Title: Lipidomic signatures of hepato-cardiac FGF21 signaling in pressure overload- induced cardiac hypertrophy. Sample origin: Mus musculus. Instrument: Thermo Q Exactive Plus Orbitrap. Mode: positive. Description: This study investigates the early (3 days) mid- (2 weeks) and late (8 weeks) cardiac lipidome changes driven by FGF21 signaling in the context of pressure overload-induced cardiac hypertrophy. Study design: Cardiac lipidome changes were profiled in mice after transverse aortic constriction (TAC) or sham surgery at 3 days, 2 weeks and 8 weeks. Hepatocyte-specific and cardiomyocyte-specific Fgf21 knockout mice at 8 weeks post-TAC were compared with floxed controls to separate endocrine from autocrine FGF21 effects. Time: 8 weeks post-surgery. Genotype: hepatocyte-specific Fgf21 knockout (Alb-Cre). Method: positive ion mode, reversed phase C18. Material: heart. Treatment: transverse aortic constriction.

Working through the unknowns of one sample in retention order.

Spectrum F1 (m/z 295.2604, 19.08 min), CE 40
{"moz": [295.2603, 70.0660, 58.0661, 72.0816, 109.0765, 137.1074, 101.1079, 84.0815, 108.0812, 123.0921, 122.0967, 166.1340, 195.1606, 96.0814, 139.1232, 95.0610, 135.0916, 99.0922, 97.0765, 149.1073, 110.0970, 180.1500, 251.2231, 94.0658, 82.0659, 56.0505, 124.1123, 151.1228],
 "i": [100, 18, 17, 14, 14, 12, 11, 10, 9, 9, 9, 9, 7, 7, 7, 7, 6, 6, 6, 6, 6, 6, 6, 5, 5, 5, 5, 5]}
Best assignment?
Small ions: 166.1340 C9H16N3+, 95.0610 C5H7N2+, 94.0658 C6H8N+, 84.0815 C5H10N+, 82.0659 C5H8N+, 72.0816 C4H10N+, 70.0660 C4H8N+, 58.0661 C3H8N+, 56.0505 C3H6N+. Possible markers: 84.0815 (lysine or pipecolate immonium), 70.0660 (proline immonium). Tentative formulas, best first: C15H31N6+, score 0.43. The spectrum may be mixed.

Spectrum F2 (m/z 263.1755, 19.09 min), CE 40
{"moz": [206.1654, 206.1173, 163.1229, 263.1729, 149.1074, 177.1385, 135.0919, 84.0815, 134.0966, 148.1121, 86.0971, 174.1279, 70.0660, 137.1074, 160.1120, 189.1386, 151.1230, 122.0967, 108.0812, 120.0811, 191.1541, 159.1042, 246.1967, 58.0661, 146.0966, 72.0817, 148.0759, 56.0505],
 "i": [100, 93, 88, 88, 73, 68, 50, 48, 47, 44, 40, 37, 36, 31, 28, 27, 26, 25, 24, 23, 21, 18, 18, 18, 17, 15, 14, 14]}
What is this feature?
Small ions: 174.1279 C12H16N+, 146.0966 C10H12N+, 137.1074 C8H13N2+, 108.0812 C7H10N+, 86.0971 C5H12N+, 84.0815 C5H10N+, 72.0817 C4H10N+, 70.0660 C4H8N+, 58.0661 C3H8N+, 56.0505 C3H6N+. Possible markers: 86.0971 (leucine or isoleucine immonium), 84.0815 (lysine or pipecolate immonium), 70.0660 (proline immonium). The spectrum may be mixed.

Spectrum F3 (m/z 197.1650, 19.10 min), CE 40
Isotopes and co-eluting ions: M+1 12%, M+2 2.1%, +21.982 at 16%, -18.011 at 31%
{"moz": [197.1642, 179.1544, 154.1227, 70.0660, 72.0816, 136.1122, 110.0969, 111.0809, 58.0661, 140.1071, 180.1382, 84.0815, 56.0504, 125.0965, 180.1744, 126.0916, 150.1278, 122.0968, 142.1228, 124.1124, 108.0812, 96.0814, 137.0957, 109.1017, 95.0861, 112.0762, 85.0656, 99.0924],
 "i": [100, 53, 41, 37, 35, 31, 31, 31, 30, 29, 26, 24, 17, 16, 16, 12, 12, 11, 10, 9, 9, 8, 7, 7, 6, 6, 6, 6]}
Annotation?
Losses from the precursor: NH3 to 180.1382, H2O to 179.1544. Small ions: 150.1278 C10H16N+, 136.1122 C9H14N+, 124.1124 C8H14N+, 112.0762 C6H10NO+, 111.0809 C7H11O+, 110.0969 C7H12N+, 109.1017 C8H13+, 108.0812 C7H10N+, 99.0924 C5H11N2+, 96.0814 C6H10N+, 95.0861 C7H11+, 85.0656 C5H9O+, 84.0815 C5H10N+, 72.0816 C4H10N+, 70.0660 C4H8N+, 58.0661 C3H8N+, 56.0504 C3H6N+. Possible markers: 84.0815 (lysine or pipecolate immonium), 70.0660 (proline immonium).
